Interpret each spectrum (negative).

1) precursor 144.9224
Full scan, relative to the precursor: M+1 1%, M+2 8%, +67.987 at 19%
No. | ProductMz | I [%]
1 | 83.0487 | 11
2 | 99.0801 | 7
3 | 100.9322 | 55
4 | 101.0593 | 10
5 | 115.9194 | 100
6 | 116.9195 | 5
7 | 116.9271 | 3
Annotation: Reads as inorganic or metal-containing ion. Confidence 0.80. Observed at 1327 s. Collision energy 21.5.

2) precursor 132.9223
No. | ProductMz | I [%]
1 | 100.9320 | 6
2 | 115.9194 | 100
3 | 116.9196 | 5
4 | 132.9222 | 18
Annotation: Reads as inorganic or metal-containing ion. A better scan would help confirm this. Confidence 0.78. Observed at 1327 s. Collision energy 21.5.

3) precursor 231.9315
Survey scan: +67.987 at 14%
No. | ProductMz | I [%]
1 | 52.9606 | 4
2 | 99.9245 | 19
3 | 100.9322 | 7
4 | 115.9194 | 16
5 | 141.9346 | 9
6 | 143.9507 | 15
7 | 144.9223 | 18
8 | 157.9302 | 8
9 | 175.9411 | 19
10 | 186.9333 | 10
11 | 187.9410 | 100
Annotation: Reads as inorganic or metal-containing ion. Confidence 0.80. Observed at 1327 s. Collision energy 21.5.

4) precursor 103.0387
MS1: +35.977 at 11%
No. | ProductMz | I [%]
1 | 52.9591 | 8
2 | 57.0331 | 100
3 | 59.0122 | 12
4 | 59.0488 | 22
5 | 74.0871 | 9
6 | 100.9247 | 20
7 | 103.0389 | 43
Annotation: Losses from the precursor: CO2 to 59.0488, CH2O2 to 57.0331. Formula: undetermined. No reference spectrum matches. Observed at 1327 s. Collision energy 21.5.

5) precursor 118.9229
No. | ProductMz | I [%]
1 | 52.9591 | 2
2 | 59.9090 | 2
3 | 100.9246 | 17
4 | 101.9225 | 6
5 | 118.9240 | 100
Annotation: Reads as inorganic or metal-containing ion. Confidence 0.65. The spectrum may be mixed. Observed at 1327 s. Collision energy 21.5.

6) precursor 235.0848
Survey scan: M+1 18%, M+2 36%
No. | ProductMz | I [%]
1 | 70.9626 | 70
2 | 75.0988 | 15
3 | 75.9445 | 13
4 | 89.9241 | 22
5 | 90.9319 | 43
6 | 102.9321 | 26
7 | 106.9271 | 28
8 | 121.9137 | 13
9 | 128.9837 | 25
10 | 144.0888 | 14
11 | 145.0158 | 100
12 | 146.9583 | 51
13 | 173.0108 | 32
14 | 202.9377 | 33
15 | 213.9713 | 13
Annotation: Reads as inorganic or metal-containing ion. A better scan would help confirm this. Confidence 0.78. Observed at 1327 s. Collision energy 21.5.

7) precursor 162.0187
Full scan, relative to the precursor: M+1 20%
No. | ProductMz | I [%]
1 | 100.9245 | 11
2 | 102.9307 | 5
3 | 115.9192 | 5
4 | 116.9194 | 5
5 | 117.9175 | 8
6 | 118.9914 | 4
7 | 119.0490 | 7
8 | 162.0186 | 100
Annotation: Reads as inorganic or metal-containing ion. Confidence 0.80. Observed at 1328 s. Collision energy 21.5.

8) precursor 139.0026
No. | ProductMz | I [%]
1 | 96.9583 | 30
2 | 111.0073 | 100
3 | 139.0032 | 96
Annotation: Reads as inorganic or metal-containing ion. A better scan would help confirm this. Confidence 0.78. Observed at 1328 s. Collision energy 21.5.

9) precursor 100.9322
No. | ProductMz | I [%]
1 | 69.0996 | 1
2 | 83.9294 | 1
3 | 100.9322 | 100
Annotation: Reads as inorganic or metal-containing ion. A better scan would help confirm this. Confidence 0.78. Observed at 1328 s. Collision energy 21.5.

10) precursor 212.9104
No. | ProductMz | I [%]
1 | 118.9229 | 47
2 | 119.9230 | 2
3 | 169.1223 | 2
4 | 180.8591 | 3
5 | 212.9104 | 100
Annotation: Reads as inorganic or metal-containing ion. Confidence 0.80. Observed at 1328 s. Collision energy 21.5.

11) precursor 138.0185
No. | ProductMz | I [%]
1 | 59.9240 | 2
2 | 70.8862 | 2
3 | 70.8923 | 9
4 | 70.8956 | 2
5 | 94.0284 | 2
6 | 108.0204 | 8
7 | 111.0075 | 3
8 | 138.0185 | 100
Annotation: Reads as inorganic or metal-containing ion. A better scan would help confirm this. Confidence 0.78. Observed at 1329 s. Collision energy 21.5.

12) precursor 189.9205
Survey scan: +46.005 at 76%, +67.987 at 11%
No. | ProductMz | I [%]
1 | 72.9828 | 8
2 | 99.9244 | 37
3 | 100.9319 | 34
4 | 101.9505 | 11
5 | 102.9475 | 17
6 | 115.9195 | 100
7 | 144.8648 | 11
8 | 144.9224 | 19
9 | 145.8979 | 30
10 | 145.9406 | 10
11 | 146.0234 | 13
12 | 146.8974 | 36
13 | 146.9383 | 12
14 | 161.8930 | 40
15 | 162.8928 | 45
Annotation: Reads as inorganic or metal-containing ion. Confidence 0.80. Observed at 1329 s. Collision energy 21.5.

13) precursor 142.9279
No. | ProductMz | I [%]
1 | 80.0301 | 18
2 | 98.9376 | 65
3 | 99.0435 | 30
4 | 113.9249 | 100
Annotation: Reads as inorganic or metal-containing ion. Confidence 0.65. The spectrum may be mixed. Observed at 1329 s. Collision energy 21.5.

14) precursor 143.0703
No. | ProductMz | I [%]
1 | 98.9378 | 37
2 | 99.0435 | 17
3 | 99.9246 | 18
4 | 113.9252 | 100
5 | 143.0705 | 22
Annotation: Reads as inorganic or metal-containing ion. Confidence 0.80. The spectrum may be mixed. Observed at 1329 s. Collision energy 21.5.

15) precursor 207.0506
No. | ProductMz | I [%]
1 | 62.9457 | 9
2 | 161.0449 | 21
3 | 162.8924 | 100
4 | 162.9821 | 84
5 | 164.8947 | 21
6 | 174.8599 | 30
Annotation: Reads as inorganic or metal-containing ion. Confidence 0.80. The spectrum may be mixed. Observed at 1329 s. Collision energy 21.5.

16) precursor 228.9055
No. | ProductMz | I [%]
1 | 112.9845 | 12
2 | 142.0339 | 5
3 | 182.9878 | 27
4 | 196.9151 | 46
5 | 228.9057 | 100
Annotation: Reads as inorganic or metal-containing ion. Confidence 0.80. Observed at 1329 s. Collision energy 21.5.

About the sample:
Source: Solanum lycopersicum
Acquired on: Thermo Q Exactive Plus Orbitrap
Study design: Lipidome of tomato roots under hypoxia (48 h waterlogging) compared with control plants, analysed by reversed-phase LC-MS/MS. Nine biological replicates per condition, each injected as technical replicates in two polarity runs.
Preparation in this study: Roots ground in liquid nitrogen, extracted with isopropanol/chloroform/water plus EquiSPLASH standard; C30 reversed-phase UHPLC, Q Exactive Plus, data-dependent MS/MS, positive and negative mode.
Material: roots
Treatment: hypoxia (48 h waterlogging)
Extract: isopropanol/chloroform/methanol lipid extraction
Method: C30 reversed phase, negative mode
Strain: Moneymaker
Data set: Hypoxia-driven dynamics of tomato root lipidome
